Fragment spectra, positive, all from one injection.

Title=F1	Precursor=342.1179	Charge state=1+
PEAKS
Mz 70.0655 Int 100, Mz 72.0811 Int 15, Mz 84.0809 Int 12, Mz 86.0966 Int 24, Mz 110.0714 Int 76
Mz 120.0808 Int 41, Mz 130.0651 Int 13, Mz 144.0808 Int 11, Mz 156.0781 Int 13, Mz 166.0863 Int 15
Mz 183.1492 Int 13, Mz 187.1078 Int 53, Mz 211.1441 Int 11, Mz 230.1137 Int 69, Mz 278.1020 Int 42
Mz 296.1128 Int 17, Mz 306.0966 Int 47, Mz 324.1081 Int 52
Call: Likely formula C15H19NO8 ([M+H]+, ion C15H20NO8+). Estimated probability 0.90. It comes off at 0.6 min.
Peak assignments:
324.1081 C15H18NO7+ (loss of H2O)
306.0966 C15H16NO6+ (loss of 2 H2O)
296.1128 C14H18NO6+ (loss of CH2O2)
278.1020 C14H16NO5+ (loss of CH2O2 + H2O)
166.0863 C9H12NO2+
144.0808 C10H10N+
130.0651 C9H8N+
86.0966 C5H12N+
84.0809 C5H10N+
72.0811 C4H10N+
70.0655 C4H8N+
Possible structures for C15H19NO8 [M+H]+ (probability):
O=C(O)C(Cc1ccccc1)NC(=O)C1OC(O)C(O)C(O)C1O (in silico) (15%)
O=CC(O)C(O)C(O)C(O)C(=O)NC(Cc1ccccc1)C(=O)O (in silico) (3%)
not listed (82%)

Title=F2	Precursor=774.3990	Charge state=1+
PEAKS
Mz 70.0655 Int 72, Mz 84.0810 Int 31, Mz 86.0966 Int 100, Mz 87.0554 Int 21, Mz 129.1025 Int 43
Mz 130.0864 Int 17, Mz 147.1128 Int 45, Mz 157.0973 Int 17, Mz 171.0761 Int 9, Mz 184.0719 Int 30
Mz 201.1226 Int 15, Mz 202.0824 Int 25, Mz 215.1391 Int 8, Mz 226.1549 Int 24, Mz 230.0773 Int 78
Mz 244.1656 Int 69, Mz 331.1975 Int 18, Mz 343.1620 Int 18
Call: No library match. No formula scored well. Low-mass fragments fit 171.0761 C7H11N2O3+, 147.1128 C6H15N2O2+, 129.1025 C6H13N2O+, 87.0554 C3H7N2O+, 86.0966 C5H12N+, 84.0810 C5H10N+, 70.0655 C4H8N+. Possible markers: 84.0810 (lysine or pipecolate immonium), 70.0655 (proline immonium). It comes off at 0.9 min.

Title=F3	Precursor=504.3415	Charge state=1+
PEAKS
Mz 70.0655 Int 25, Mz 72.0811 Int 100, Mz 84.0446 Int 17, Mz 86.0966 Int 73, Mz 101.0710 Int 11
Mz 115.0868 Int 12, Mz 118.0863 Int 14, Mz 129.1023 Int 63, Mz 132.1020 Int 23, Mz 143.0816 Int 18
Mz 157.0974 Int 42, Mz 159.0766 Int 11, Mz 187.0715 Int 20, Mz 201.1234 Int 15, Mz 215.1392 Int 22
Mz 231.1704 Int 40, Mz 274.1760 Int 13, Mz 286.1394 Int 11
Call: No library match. No formula scored well. Low-mass fragments fit 159.0766 C6H11N2O3+, 143.0816 C6H11N2O2+, 118.0863 C5H12NO2+, 115.0868 C5H11N2O+, 101.0710 C4H9N2O+, 86.0966 C5H12N+, 84.0446 C4H6NO+, 72.0811 C4H10N+, 70.0655 C4H8N+. Possible markers: 86.0966 (leucine or isoleucine immonium), 84.0446 (glutamate or glutamine fragment), 70.0655 (proline immonium). It comes off at 0.9 min.

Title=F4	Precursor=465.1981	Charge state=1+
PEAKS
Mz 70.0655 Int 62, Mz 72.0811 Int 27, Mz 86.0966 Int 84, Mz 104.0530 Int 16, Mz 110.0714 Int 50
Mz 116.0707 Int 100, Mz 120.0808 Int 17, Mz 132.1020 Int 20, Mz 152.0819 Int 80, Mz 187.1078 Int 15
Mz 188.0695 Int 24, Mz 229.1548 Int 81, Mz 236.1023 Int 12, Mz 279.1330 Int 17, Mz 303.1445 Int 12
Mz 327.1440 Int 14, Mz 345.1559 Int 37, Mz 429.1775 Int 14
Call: Likely formula C21H28N4O8 ([M+H]+, ion C21H29N4O8+). Class: Carboxylic acids and derivatives. Estimated probability 0.82. It comes off at 1.1 min.
Peak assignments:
429.1775 C21H25N4O6+ (loss of 2 H2O)
279.1330 C14H19N2O4+
236.1023 C11H14N3O3+
229.1548 C11H21N2O3+
188.0695 C9H8N4O+•
187.1078 C8H15N2O3+
152.0819 C7H10N3O+
132.1020 C6H14NO2+
116.0707 C5H10NO2+
110.0714 C5H8N3+
86.0966 C5H12N+
72.0811 C4H10N+
70.0655 C4H8N+

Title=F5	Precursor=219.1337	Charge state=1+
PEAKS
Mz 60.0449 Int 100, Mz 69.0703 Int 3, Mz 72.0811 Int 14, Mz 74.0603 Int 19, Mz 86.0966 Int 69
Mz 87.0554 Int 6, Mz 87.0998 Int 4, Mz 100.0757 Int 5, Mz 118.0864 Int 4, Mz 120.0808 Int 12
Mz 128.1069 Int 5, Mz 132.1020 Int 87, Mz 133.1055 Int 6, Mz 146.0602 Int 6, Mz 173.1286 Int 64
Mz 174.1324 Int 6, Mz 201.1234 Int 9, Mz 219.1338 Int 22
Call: Likely formula C9H18N2O4 ([M+H]+, ion C9H19N2O4+). Class: Carboxylic acids and derivatives. Estimated probability 0.98. It comes off at 1.1 min.
Peak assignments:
219.1338 precursor
201.1234 C9H17N2O3+ (loss of H2O)
173.1286 C8H17N2O2+ (loss of CH2O2)
132.1020 C6H14NO2+ (loss of C3H5NO2)
128.1069 C7H14NO+ (loss of C2H5NO3)
118.0864 C5H12NO2+
100.0757 C5H10NO+
87.0554 C3H7N2O+
86.0966 C5H12N+
74.0603 C3H8NO+
72.0811 C4H10N+
60.0449 C2H6NO+
Possible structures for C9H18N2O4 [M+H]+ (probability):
Serylleucine, CC(C)CC(NC(=O)C(N)CO)C(=O)O (30%)
Ser-Ile, CCC(C)C(NC(=O)C(N)CO)C(=O)O (13%)
not listed (57%)

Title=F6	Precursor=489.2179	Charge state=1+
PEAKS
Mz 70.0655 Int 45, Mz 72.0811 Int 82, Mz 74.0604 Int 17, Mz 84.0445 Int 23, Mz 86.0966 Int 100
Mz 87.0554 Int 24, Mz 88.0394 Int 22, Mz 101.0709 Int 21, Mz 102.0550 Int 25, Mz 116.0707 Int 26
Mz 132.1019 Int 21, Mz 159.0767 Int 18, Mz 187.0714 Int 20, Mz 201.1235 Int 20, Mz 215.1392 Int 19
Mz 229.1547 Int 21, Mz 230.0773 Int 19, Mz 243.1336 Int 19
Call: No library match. No formula scored well. Low-mass fragments fit 116.0707 C5H10NO2+, 102.0550 C4H8NO2+, 101.0709 C4H9N2O+, 88.0394 C3H6NO2+, 87.0554 C3H7N2O+, 86.0966 C5H12N+, 84.0445 C4H6NO+, 74.0604 C3H8NO+, 72.0811 C4H10N+, 70.0655 C4H8N+. Possible markers: 86.0966 (leucine or isoleucine immonium), 84.0445 (glutamate or glutamine fragment), 70.0655 (proline immonium). It comes off at 1.1 min.

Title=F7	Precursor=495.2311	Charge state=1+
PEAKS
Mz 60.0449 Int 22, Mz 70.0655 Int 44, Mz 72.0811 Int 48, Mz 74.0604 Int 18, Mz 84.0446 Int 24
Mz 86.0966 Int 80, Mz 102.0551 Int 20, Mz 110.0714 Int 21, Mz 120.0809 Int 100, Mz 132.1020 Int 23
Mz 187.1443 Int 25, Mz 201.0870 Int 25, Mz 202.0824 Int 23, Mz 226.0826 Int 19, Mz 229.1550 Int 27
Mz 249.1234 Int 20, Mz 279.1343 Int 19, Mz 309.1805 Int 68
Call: Tentative composition C19H35N4O11+. This ion alone may not settle the call. Estimated probability 0.51. It comes off at 1.2 min.
Peak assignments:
309.1805 C16H25N2O4+
249.1234 C13H17N2O3+
229.1550 C11H21N2O3+
226.0826 C9H12N3O4+
202.0824 C7H12N3O4+
201.0870 C8H13N2O4+
187.1443 C9H19N2O2+
132.1020 C6H14NO2+
110.0714 C5H8N3+
102.0551 C4H8NO2+
86.0966 C5H12N+
84.0446 C4H6NO+
74.0604 C3H8NO+
72.0811 C4H10N+
70.0655 C4H8N+
60.0449 C2H6NO+

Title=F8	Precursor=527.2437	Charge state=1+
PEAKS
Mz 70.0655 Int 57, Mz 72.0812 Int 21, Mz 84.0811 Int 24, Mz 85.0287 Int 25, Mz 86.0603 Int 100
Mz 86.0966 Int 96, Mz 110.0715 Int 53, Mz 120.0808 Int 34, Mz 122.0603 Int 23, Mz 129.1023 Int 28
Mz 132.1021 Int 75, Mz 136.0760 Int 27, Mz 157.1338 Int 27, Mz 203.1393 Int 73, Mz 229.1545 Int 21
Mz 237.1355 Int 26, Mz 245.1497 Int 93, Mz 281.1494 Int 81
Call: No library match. No formula scored well. Mass differences fit C12H20O10 to 203.1393. Low-mass fragments fit 136.0760 C8H10NO+, 122.0603 C7H8NO+, 86.0966 C5H12N+, 86.0603 C4H8NO+, 85.0287 C4H5O2+, 84.0811 C5H10N+, 72.0812 C4H10N+, 70.0655 C4H8N+. Possible markers: 136.0760 (tyrosine immonium), 86.0966 (leucine or isoleucine immonium), 84.0811 (lysine or pipecolate immonium). It comes off at 1.4 min.

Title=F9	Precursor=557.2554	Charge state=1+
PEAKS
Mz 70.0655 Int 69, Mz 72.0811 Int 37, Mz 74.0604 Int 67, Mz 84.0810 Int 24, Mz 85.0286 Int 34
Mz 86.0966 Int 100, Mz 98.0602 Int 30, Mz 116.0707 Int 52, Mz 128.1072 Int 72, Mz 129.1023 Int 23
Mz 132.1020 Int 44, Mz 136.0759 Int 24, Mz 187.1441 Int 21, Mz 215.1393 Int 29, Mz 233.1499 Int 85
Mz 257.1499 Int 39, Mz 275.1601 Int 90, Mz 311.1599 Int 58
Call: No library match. No formula scored well. Mass differences fit C12H20O10 to 233.1499. Low-mass fragments fit 116.0707 C5H10NO2+, 86.0966 C5H12N+, 85.0286 C4H5O2+, 84.0810 C5H10N+, 74.0604 C3H8NO+, 72.0811 C4H10N+, 70.0655 C4H8N+. Possible markers: 86.0966 (leucine or isoleucine immonium), 84.0810 (lysine or pipecolate immonium), 70.0655 (proline immonium). It comes off at 1.6 min.

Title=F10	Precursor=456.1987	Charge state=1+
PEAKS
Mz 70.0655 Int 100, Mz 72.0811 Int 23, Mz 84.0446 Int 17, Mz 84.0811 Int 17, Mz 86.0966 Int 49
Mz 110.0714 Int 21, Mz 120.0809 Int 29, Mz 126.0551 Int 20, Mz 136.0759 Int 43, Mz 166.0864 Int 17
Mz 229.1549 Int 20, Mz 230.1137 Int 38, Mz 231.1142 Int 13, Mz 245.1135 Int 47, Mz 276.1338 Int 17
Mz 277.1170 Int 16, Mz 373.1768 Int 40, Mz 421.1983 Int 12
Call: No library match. Formula candidates: C20H30N3O9+ 0.11; C21H34N3O4S2+ 0.08. Mass differences fit C6H12O6 to 276.1338. Low-mass fragments fit 86.0966 C5H12N+, 84.0811 C5H10N+, 84.0446 C4H6NO+, 72.0811 C4H10N+, 70.0655 C4H8N+. Possible markers: 86.0966 (leucine or isoleucine immonium), 84.0811 (lysine or pipecolate immonium), 84.0446 (glutamate or glutamine fragment). It comes off at 1.6 min.

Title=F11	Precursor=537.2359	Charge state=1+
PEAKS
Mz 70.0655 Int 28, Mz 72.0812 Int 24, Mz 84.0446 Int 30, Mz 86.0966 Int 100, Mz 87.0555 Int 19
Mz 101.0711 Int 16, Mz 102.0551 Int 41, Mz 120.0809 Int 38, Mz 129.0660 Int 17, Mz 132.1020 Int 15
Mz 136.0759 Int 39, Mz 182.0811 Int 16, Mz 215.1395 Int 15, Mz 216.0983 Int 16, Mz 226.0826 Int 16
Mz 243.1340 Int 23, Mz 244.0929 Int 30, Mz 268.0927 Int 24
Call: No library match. No formula scored well. Low-mass fragments fit 129.0660 C5H9N2O2+, 102.0551 C4H8NO2+, 101.0711 C4H9N2O+, 87.0555 C3H7N2O+, 86.0966 C5H12N+, 84.0446 C4H6NO+, 72.0812 C4H10N+, 70.0655 C4H8N+. Possible markers: 86.0966 (leucine or isoleucine immonium), 84.0446 (glutamate or glutamine fragment), 70.0655 (proline immonium). It comes off at 1.6 min.

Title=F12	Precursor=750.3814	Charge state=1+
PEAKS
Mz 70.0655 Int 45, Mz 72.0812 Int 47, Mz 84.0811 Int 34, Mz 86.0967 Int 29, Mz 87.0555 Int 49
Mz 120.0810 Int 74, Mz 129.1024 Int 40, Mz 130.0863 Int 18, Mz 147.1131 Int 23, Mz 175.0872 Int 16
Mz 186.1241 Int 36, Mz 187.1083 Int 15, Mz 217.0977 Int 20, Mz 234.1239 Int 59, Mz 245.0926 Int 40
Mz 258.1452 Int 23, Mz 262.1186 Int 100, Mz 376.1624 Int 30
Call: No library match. No formula scored well. Low-mass fragments fit 87.0555 C3H7N2O+, 86.0967 C5H12N+, 84.0811 C5H10N+, 72.0812 C4H10N+, 70.0655 C4H8N+. Possible markers: 86.0967 (leucine or isoleucine immonium), 84.0811 (lysine or pipecolate immonium), 70.0655 (proline immonium). It comes off at 1.7 min.

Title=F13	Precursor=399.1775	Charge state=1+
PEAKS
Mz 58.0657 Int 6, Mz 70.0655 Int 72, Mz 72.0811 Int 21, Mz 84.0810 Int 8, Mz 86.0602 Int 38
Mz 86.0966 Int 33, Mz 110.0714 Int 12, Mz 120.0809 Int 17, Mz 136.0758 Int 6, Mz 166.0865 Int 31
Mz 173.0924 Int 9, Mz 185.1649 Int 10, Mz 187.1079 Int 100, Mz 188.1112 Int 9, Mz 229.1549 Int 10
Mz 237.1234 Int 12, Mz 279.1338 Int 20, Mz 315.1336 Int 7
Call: Likely formula C18H26N2O8 ([M+H]+, ion C18H27N2O8+). Estimated probability 0.83. It comes off at 1.7 min.
Peak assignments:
315.1336 C17H19N2O4+ (loss of CH8O4)
279.1338 C14H19N2O4+
237.1234 C12H17N2O3+
229.1549 C11H21N2O3+
187.1079 C8H15N2O3+
185.1649 C10H21N2O+
173.0924 C7H13N2O3+
166.0865 C9H12NO2+
136.0758 C8H10NO+
86.0966 C5H12N+
86.0602 C4H8NO+
84.0810 C5H10N+
72.0811 C4H10N+
70.0655 C4H8N+
58.0657 C3H8N+
Possible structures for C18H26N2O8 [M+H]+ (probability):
CC(NC1OC(CO)C(O)C(O)C1O)C(=O)NC(Cc1ccccc1)C(=O)O (in silico) (12%)
not listed (88%)

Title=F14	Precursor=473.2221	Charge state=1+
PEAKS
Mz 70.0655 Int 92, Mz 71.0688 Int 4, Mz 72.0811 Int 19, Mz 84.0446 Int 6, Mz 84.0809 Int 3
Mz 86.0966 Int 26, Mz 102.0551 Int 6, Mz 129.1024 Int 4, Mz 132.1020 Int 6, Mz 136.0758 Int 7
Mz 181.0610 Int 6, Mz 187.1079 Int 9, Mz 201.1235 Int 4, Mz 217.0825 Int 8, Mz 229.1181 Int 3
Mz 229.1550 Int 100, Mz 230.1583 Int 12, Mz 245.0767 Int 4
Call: Tentative composition C20H33N4O9+. This scan alone may not settle the call. Estimated probability 0.82. It comes off at 1.7 min.
Peak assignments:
229.1550 C11H21N2O3+
217.0825 C8H13N2O5+
187.1079 C8H15N2O3+
181.0610 C8H9N2O3+
136.0758 C8H10NO+
132.1020 C6H14NO2+
102.0551 C4H8NO2+
86.0966 C5H12N+
84.0446 C4H6NO+
72.0811 C4H10N+
70.0655 C4H8N+

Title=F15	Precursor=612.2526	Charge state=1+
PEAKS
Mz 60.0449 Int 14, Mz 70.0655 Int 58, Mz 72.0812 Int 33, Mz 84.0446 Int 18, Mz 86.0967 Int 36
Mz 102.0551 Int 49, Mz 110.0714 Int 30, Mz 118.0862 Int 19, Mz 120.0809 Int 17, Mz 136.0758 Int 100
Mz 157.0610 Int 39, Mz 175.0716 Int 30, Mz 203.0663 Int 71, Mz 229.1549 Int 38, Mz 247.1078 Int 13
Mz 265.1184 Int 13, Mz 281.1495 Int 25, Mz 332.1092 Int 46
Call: Tentative composition C26H38N5O12+. Estimated probability 0.56. It comes off at 1.8 min.
Peak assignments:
281.1495 C14H21N2O4+
265.1184 C13H17N2O4+
247.1078 C13H15N2O3+
229.1549 C11H21N2O3+
203.0663 C7H11N2O5+
175.0716 C6H11N2O4+
157.0610 C6H9N2O3+
136.0758 C8H10NO+
118.0862 C5H12NO2+
110.0714 C5H8N3+
102.0551 C4H8NO2+
86.0967 C5H12N+
84.0446 C4H6NO+
72.0812 C4H10N+
70.0655 C4H8N+
60.0449 C2H6NO+
Possible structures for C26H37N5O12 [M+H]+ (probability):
CC(C)C(NC(=O)C(CO)NC(=O)C(CC(=O)O)NC(=O)C(N)CCC(=O)O)C(=O)NC(Cc1ccc(O)cc1)C(=O)O (34%)
not listed (66%)

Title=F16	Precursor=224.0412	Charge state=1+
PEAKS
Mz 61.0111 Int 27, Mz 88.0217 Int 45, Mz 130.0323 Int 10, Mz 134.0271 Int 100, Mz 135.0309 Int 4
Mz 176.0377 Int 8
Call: [M+H]+ of C7H13NO3S2; best candidate, uncertain: 2-acetamido-3-(methylsulfanylmethylsulfanyl)propanoic acid, CSCSCC(NC(C)=O)C(=O)O. Class: Carboxylic acids and derivatives. Estimated probability 0.68. It comes off at 1.8 min.
Peak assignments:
176.0377 C6H10NO3S+ (loss of CH4S)
134.0271 C4H8NO2S+ (loss of C3H6OS)
130.0323 C5H8NOS+ (loss of C2H6O2S)
88.0217 C3H6NS+
61.0111 C2H5S+
Possible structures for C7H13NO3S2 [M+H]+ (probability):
2-acetamido-3-(methylsulfanylmethylsulfanyl)propanoic acid, CSCSCC(NC(C)=O)C(=O)O (68%)
not listed (32%)

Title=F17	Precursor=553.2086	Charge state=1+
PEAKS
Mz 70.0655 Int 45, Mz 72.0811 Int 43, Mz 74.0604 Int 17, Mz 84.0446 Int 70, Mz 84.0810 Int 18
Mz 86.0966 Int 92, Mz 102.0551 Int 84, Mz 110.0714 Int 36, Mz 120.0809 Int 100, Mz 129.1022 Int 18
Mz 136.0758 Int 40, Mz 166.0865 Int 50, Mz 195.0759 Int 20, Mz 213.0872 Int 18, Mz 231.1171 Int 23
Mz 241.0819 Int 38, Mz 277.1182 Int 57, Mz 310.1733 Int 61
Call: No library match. No formula scored well. Low-mass fragments fit 102.0551 C4H8NO2+, 86.0966 C5H12N+, 84.0810 C5H10N+, 84.0446 C4H6NO+, 74.0604 C3H8NO+, 72.0811 C4H10N+, 70.0655 C4H8N+. Possible markers: 86.0966 (leucine or isoleucine immonium), 84.0810 (lysine or pipecolate immonium), 84.0446 (glutamate or glutamine fragment). It comes off at 1.8 min.

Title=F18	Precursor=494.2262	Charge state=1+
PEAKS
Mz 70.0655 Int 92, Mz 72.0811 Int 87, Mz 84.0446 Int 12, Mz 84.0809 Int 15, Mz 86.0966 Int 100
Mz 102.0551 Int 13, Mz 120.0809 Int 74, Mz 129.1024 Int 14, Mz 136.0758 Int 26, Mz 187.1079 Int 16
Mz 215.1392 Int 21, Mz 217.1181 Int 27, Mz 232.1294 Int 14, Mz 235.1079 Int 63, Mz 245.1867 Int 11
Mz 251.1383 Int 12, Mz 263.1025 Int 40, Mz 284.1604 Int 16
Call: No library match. No formula scored well. Low-mass fragments fit 102.0551 C4H8NO2+, 86.0966 C5H12N+, 84.0809 C5H10N+, 84.0446 C4H6NO+, 72.0811 C4H10N+, 70.0655 C4H8N+. Possible markers: 86.0966 (leucine or isoleucine immonium), 84.0809 (lysine or pipecolate immonium), 70.0655 (proline immonium). It comes off at 1.8 min.

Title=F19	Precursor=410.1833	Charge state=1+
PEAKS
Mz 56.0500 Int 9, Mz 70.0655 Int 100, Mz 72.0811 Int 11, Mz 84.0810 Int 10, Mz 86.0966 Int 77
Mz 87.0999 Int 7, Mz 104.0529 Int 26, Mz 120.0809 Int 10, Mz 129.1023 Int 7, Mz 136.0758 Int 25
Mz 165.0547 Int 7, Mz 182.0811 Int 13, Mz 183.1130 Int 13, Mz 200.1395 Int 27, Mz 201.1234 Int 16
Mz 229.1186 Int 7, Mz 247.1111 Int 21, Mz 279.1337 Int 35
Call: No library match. No formula scored well. Low-mass fragments fit 86.0966 C5H12N+, 84.0810 C5H10N+, 72.0811 C4H10N+, 70.0655 C4H8N+, 56.0500 C3H6N+. Possible markers: 86.0966 (leucine or isoleucine immonium), 70.0655 (proline immonium). It comes off at 1.9 min.

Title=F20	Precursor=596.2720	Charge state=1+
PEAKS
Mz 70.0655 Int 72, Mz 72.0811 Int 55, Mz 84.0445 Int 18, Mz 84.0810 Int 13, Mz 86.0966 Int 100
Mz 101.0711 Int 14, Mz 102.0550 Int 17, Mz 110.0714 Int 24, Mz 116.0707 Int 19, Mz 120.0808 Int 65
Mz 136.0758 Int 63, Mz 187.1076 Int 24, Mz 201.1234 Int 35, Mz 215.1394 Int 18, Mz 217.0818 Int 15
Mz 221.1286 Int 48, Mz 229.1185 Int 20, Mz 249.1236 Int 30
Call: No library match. No formula scored well. Low-mass fragments fit 116.0707 C5H10NO2+, 102.0550 C4H8NO2+, 101.0711 C4H9N2O+, 86.0966 C5H12N+, 84.0810 C5H10N+, 84.0445 C4H6NO+, 72.0811 C4H10N+, 70.0655 C4H8N+. Possible markers: 86.0966 (leucine or isoleucine immonium), 84.0445 (glutamate or glutamine fragment), 70.0655 (proline immonium). It comes off at 2.0 min.

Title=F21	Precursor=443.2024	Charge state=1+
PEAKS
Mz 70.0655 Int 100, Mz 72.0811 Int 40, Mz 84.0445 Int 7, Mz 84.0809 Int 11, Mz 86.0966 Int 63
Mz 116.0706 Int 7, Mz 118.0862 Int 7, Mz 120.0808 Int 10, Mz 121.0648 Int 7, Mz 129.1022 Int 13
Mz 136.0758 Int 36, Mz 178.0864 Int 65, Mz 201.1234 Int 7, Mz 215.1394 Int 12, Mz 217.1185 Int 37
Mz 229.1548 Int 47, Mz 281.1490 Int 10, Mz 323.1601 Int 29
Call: Tentative composition C20H31N2O9+. This ion alone may not settle the call. Estimated probability 0.66. It comes off at 2.0 min.
Peak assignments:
323.1601 C16H23N2O5+
281.1490 C14H21N2O4+
229.1548 C11H21N2O3+
217.1185 C9H17N2O4+
215.1394 C10H19N2O3+
201.1234 C9H17N2O3+
178.0864 C10H12NO2+
136.0758 C8H10NO+
129.1022 C6H13N2O+
121.0648 C8H9O+
118.0862 C5H12NO2+
116.0706 C5H10NO2+
86.0966 C5H12N+
84.0809 C5H10N+
84.0445 C4H6NO+
72.0811 C4H10N+
70.0655 C4H8N+

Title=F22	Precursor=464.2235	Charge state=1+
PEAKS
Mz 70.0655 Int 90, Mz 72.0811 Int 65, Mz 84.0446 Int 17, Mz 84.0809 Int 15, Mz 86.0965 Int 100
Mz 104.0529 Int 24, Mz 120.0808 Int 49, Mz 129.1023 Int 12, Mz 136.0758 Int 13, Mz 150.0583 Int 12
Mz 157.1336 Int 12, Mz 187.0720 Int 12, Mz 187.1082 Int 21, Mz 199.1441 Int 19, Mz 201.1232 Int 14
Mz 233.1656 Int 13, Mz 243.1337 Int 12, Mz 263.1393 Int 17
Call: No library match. No formula scored well. Low-mass fragments fit 86.0965 C5H12N+, 84.0809 C5H10N+, 84.0446 C4H6NO+, 72.0811 C4H10N+, 70.0655 C4H8N+. Possible markers: 86.0965 (leucine or isoleucine immonium), 84.0446 (glutamate or glutamine fragment), 70.0655 (proline immonium). It comes off at 2.0 min.

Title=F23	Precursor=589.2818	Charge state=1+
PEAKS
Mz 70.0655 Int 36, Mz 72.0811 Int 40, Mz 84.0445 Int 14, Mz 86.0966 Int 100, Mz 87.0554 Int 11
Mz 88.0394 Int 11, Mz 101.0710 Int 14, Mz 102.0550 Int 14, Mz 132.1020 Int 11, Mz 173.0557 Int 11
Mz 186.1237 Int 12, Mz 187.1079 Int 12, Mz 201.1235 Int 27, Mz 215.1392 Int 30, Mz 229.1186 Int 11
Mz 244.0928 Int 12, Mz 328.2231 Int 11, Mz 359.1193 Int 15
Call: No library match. Formula candidates: C23H45N2O15+ 0.13. Low-mass fragments fit 173.0557 C6H9N2O4+, 102.0550 C4H8NO2+, 101.0710 C4H9N2O+, 88.0394 C3H6NO2+, 87.0554 C3H7N2O+, 86.0966 C5H12N+, 84.0445 C4H6NO+, 72.0811 C4H10N+, 70.0655 C4H8N+. Possible markers: 86.0966 (leucine or isoleucine immonium), 70.0655 (proline immonium). It comes off at 2.0 min.

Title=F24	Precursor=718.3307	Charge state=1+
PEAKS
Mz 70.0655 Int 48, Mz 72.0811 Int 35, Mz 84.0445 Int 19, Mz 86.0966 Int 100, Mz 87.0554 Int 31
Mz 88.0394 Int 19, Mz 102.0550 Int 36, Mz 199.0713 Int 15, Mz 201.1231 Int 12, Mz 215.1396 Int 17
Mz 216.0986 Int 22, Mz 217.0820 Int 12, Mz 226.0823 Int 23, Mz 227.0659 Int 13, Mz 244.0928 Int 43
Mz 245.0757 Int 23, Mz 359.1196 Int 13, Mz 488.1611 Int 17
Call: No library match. No formula scored well. Low-mass fragments fit 102.0550 C4H8NO2+, 88.0394 C3H6NO2+, 87.0554 C3H7N2O+, 86.0966 C5H12N+, 84.0445 C4H6NO+, 72.0811 C4H10N+, 70.0655 C4H8N+. Possible markers: 86.0966 (leucine or isoleucine immonium), 84.0445 (glutamate or glutamine fragment), 70.0655 (proline immonium). It comes off at 2.0 min.

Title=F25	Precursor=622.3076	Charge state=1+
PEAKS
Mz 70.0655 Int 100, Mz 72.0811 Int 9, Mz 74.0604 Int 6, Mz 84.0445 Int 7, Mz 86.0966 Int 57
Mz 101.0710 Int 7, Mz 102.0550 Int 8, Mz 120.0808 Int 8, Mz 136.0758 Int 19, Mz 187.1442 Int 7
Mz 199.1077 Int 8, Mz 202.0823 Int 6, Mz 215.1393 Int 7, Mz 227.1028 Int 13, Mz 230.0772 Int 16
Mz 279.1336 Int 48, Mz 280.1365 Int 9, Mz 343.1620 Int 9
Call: Tentatively CCC(C)C(NC(=O)C1CCCN1C(=O)C(Cc1ccc(O)cc1)NC(=O)C(N)C(C)O)C(=O)NC(CCC(=O)O)C(=O)O or a related isomer (C29H43N5O10, [M+H]+). Estimated probability 0.52. It comes off at 2.2 min.
Peak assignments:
279.1336 C14H19N2O4+
230.0772 C8H12N3O5+
227.1028 C10H15N2O4+
215.1393 C10H19N2O3+
202.0823 C7H12N3O4+
199.1077 C9H15N2O3+
187.1442 C9H19N2O2+
136.0758 C8H10NO+
102.0550 C4H8NO2+
101.0710 C4H9N2O+
86.0966 C5H12N+
84.0445 C4H6NO+
74.0604 C3H8NO+
72.0811 C4H10N+
70.0655 C4H8N+

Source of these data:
Organism or sample type: Mus musculus
Instrument: Q Exactive
Preparation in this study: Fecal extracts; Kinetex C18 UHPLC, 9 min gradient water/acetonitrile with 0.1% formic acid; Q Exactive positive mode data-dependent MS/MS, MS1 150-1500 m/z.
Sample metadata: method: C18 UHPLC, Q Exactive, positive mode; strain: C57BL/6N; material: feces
Title: Mouse Sleep Disruption Study and Intervation
Tags: Sleep Disruption
